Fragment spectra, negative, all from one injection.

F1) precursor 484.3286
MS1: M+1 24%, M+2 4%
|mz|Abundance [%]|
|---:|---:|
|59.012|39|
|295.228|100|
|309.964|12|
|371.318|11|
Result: A weak lead: CAR 18:2;O, C25H45NO5, [M+HCOO]-. Confidence 0.53. Observed at 53 s. Energy setting: 40.
Peak assignments: 371.318 C25H41NO-•; 295.228 C18H31O3-

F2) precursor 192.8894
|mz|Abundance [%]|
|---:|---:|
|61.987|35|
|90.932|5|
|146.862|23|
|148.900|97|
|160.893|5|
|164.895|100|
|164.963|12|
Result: Likely inorganic or metal-containing ion. Confidence 0.80. Observed at 48 s. Energy setting: 40.

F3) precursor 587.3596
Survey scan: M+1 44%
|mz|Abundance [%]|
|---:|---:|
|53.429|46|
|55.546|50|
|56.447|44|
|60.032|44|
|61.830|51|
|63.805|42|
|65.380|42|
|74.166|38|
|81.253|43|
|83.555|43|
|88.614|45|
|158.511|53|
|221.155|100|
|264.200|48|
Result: Composition C34H51O8-; not identified further. Much of the strong signal is not assigned to this ion. Observed at 46 s. Energy setting: 40.

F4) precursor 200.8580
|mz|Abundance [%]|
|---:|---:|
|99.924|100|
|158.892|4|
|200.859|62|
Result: Likely inorganic or metal-containing ion. Confidence 0.80. Observed at 49 s. Energy setting: 40.

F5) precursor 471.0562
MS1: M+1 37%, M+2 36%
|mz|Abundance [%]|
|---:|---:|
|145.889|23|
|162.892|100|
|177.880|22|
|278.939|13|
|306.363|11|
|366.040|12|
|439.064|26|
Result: Likely inorganic or metal-containing ion. Confidence 0.80. Observed at 47 s. Energy setting: 40.

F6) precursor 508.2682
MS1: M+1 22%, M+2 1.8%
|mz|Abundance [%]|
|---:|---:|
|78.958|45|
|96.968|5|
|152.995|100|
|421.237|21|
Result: Probably LPS 17:1, C23H44NO9P, as [M-H]-. Confidence 0.87. Observed at 52 s. Energy setting: 40.
Peak assignments: 421.237 C20H38O7P-; 152.995 C3H6O5P-

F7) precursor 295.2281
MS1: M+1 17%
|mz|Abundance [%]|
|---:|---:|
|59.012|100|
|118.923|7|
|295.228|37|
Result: Tentative composition C18H31O3-. Possibly formed in the source. Much of the strong signal is not assigned to this ion. Observed at 53 s. Energy setting: 40.

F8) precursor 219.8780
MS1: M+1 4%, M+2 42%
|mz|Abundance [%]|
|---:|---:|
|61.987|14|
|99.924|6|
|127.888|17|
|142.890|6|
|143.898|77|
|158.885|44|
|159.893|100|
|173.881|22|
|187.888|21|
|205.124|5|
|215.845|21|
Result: Likely inorganic or metal-containing ion. Confidence 0.80. Observed at 49 s. Energy setting: 40.

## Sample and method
Organism or sample type: Mus musculus
MS platform: Thermo Q Exactive Plus Orbitrap
Preparation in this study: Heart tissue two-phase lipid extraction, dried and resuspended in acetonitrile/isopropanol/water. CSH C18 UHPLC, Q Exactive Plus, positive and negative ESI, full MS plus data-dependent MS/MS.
Sample metadata: time: 8 weeks post-surgery; method: negative ion mode, reversed phase C18; genotype: hepatocyte-specific Fgf21 knockout (Alb-Cre); treatment: transverse aortic constriction; material: heart
Data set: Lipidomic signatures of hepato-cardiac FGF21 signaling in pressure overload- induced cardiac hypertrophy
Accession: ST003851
